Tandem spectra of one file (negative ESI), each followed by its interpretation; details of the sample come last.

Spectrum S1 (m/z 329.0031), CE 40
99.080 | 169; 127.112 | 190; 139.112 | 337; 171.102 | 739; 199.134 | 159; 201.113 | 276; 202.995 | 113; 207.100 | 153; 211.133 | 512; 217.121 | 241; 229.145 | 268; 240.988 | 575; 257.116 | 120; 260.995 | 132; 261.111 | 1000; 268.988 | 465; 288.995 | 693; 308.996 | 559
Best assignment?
Mass differences fit HF to 308.996. The spectrum may be mixed. tR 6.5 min.

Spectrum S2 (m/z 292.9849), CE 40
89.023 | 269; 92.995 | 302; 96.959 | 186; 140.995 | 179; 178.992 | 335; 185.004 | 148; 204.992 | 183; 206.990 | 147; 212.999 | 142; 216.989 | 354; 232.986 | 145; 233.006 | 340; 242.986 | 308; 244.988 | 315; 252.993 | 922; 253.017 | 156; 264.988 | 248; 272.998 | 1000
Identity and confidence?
Unknown. The spectrum may be mixed. tR 6.5 min.

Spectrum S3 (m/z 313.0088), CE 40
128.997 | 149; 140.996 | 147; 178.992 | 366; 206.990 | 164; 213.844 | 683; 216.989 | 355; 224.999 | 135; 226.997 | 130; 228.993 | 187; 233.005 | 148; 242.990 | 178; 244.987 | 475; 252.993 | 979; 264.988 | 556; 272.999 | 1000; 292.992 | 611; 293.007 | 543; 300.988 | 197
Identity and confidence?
No confident match or formula. The spectrum may be mixed. tR 6.5 min.

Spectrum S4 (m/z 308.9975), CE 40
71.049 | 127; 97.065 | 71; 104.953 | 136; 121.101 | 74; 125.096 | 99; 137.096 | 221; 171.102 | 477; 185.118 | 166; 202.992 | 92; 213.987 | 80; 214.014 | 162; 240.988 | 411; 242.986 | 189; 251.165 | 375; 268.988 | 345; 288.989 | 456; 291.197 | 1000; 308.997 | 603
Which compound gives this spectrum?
Best ion formula, uncertain: C12H3F6O3-. Much of the strong signal is not assigned to this ion. The spectrum may be mixed. tR 6.4 min.

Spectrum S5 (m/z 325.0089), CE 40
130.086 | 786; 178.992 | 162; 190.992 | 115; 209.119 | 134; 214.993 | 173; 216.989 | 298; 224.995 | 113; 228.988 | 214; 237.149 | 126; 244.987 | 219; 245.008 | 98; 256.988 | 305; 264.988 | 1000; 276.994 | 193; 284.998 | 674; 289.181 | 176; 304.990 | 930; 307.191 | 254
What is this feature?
Unknown. The spectrum may be mixed. tR 6.4 min.

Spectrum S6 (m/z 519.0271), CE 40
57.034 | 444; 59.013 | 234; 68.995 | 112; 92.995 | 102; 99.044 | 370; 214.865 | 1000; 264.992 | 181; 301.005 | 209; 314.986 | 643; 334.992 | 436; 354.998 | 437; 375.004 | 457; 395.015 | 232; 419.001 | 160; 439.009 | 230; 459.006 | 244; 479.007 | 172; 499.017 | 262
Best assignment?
Unassigned. The spectrum may be mixed. tR 6.4 min.

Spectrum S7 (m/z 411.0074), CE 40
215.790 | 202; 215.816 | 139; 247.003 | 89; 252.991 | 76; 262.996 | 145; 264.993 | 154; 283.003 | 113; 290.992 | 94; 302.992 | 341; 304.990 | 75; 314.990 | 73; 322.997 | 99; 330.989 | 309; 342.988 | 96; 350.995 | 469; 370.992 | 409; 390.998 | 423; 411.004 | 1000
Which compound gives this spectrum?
Mass differences fit HF to 390.998. The spectrum may be mixed. tR 6.4 min.

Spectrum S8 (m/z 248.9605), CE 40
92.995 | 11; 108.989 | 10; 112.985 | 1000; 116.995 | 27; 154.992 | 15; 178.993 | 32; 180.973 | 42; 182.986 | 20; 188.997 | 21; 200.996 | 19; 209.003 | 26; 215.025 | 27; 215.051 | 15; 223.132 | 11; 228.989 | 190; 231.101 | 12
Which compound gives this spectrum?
Probably not a sample metabolite as such: salt cluster ion, C4O4F6Na-. Confidence 0.97. tR 6.4 min.

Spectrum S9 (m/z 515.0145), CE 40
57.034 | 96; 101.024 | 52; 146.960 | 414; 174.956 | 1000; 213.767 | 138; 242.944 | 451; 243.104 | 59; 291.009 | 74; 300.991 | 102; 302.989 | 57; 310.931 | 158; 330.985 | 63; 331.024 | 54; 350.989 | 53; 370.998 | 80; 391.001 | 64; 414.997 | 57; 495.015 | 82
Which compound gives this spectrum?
Likely inorganic or metal-containing ion. This scan alone may not settle the call. Confidence 0.78. The spectrum may be mixed. tR 6.4 min.

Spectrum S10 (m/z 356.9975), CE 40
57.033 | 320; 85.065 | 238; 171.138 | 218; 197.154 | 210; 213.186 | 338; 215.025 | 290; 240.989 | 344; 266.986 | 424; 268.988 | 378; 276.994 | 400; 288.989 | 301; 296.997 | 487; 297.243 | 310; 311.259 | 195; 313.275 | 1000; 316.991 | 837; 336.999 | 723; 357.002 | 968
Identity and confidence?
No annotation. The spectrum may be mixed. tR 6.5 min.

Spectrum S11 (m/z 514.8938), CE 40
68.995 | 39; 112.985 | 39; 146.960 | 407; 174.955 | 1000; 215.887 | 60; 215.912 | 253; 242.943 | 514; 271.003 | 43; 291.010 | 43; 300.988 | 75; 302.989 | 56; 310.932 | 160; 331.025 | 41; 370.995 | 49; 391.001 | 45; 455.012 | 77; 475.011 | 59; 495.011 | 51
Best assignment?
Likely inorganic or metal-containing ion. Confidence 0.80. The spectrum may be mixed. tR 6.5 min.

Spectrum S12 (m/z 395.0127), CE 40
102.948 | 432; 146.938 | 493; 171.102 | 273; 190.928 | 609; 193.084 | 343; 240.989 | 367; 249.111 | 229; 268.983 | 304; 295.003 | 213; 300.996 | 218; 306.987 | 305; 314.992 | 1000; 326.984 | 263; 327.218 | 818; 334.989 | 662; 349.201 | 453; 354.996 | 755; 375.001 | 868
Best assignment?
Mass differences fit C2H4O2 to 334.989. The spectrum may be mixed. tR 6.4 min.

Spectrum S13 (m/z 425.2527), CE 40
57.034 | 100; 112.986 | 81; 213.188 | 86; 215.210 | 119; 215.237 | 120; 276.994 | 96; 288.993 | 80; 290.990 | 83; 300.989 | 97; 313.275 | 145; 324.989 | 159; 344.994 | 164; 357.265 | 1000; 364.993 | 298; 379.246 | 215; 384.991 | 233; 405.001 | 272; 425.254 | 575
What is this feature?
Unknown. The spectrum may be mixed. tR 6.5 min.

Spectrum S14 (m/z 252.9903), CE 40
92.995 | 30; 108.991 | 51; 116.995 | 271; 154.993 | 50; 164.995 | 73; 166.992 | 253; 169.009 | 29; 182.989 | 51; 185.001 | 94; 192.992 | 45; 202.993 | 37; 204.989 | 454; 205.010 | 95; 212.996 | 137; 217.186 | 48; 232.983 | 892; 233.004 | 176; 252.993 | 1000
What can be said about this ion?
Probably not a sample metabolite as such: copper adduct ion, CuC9H11O3Na-. Confidence 0.60. tR 6.4 min.

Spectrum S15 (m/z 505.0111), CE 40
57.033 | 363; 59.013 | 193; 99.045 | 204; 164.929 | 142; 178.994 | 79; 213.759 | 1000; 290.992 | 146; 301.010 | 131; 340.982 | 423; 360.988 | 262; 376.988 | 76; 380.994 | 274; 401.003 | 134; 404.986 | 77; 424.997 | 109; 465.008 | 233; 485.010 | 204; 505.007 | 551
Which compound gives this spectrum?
Unknown. The spectrum may be mixed. tR 6.4 min.

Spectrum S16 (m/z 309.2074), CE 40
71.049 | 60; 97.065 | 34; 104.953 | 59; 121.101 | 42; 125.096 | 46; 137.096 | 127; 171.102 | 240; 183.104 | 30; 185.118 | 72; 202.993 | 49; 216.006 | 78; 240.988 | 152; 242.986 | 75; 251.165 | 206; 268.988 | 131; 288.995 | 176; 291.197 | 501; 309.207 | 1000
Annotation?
No confident match or formula. tR 6.4 min.

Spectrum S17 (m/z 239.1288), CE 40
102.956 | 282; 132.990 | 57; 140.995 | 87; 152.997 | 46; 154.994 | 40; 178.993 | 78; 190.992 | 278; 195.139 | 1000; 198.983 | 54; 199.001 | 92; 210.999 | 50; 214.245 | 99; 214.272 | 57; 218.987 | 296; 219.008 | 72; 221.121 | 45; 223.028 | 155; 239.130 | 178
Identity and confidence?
Ion C13H19O4-, likely [M-H]- of C13H20O4; structure open. The spectrum may be mixed. tR 6.4 min.

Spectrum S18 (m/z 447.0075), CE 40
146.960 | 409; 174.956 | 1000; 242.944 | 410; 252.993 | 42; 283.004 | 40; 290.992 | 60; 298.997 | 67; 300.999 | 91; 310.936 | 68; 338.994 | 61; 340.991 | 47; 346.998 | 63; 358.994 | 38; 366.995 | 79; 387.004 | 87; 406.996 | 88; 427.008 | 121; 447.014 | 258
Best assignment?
Likely inorganic or metal-containing ion. Confidence 0.80. The spectrum may be mixed. tR 6.5 min.

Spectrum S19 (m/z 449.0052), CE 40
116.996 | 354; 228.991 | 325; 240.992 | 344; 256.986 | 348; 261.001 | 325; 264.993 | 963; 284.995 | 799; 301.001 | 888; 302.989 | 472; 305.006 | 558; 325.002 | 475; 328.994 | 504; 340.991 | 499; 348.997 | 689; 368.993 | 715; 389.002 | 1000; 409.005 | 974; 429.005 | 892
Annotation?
Likely metal adduct ion. Confidence 0.58. The spectrum may be mixed. tR 6.4 min.

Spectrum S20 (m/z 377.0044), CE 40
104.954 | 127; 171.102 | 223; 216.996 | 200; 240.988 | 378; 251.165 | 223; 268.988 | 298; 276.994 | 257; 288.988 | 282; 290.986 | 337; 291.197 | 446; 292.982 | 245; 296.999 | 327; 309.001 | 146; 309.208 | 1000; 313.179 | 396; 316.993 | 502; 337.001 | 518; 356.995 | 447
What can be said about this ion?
Mass differences fit HF to 356.995. The spectrum may be mixed. tR 6.4 min.

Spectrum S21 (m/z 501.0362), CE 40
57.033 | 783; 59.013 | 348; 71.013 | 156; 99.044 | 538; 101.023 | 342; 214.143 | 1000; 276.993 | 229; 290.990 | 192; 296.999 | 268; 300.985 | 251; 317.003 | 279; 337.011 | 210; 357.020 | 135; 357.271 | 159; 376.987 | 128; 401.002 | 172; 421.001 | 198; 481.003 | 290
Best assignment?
No confident match or formula. The spectrum may be mixed. tR 6.5 min.

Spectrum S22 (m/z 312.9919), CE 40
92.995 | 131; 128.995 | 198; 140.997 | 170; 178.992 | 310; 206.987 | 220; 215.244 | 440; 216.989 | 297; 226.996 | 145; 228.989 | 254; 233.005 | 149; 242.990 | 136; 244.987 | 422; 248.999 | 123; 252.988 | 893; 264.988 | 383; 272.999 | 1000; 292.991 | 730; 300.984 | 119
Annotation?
Mass differences fit CH4S to 264.988. The spectrum may be mixed. tR 6.5 min.

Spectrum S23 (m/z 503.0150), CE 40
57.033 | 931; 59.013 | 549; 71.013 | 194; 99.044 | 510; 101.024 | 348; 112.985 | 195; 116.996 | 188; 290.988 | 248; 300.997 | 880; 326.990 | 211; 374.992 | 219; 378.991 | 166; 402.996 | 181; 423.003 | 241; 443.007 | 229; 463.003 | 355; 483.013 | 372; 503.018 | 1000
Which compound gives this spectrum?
No confident match or formula. The spectrum may be mixed. tR 6.5 min.

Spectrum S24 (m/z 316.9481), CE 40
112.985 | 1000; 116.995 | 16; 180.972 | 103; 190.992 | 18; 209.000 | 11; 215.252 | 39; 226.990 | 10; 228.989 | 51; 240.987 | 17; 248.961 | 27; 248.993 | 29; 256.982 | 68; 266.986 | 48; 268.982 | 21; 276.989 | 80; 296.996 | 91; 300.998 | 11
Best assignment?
Probably not a sample metabolite as such: salt cluster ion, C5HO6F6Na2-. Confidence 0.86. tR 6.4 min.

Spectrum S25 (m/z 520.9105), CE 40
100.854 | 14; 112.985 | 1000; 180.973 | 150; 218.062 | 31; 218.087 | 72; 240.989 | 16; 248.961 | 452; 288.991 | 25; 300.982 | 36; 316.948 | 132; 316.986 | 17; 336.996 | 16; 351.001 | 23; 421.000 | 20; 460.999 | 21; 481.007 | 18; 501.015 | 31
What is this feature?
Likely inorganic or metal-containing ion. Confidence 0.80. tR 6.5 min.

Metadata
Species: Triticum aestivum
Instrument: Thermo Q Exactive HF-X Orbitrap
Preparation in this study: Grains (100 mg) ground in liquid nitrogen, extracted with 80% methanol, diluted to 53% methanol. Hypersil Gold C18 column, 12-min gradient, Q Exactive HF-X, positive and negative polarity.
Sample metadata: extract: 80% methanol; material: grain; method: negative polarity, C18; strain: Zhengmai 7698; chromatography: Reversed phase; Thermo Hypersil GOLD C18 (100 x 2.1mm, 1.9um)
Dataset: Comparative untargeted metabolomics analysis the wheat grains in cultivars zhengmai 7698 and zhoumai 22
